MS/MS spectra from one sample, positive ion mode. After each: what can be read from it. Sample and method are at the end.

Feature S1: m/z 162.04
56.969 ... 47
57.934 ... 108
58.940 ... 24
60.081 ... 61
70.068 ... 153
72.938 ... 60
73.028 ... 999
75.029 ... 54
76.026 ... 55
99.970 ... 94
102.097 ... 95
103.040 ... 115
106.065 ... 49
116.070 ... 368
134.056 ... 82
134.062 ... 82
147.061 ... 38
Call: No confident formula. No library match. Eluted at 156 s.

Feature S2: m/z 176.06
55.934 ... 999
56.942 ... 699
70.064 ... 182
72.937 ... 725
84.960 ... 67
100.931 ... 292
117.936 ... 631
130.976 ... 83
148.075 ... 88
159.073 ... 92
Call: Likely inorganic or metal-containing ion. Eluted at 156 s.

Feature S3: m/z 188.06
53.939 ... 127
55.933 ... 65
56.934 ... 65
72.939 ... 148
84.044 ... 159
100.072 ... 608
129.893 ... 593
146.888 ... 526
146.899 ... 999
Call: Likely inorganic or metal-containing ion. Eluted at 156 s.

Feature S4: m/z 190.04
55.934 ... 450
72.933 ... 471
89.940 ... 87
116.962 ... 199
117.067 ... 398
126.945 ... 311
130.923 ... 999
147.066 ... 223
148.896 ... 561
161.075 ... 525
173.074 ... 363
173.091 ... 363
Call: Likely inorganic or metal-containing ion. A better scan would help confirm this. Eluted at 156 s.

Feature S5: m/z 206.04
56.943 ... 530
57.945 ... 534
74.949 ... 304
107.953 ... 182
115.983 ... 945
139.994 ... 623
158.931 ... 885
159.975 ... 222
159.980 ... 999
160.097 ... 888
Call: Likely inorganic or metal-containing ion. A better scan would help confirm this. Eluted at 156 s.

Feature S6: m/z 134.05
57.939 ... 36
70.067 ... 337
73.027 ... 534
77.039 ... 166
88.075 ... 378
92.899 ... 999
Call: Likely inorganic or metal-containing ion. A better scan would help confirm this. Eluted at 156 s.

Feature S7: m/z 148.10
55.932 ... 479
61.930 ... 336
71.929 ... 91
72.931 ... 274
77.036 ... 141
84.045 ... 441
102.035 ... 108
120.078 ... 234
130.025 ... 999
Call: Likely inorganic or metal-containing ion. A better scan would help confirm this. The spectrum may be mixed. Eluted at 156 s.

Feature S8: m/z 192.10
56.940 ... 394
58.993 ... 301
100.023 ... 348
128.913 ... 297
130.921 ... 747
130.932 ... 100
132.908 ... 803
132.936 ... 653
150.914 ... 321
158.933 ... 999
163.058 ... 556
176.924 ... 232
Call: Likely inorganic or metal-containing ion. Eluted at 156 s.

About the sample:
Source: Mus musculus
Acquired on: ABI Sciex 5600 TripleTOF
Preparation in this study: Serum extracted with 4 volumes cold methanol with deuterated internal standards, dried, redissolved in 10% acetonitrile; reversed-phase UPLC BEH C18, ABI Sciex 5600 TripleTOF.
Treatment: none (chow diet)
Material: serum
Genotype: Ahr heterozygous (Ahr+/-)
This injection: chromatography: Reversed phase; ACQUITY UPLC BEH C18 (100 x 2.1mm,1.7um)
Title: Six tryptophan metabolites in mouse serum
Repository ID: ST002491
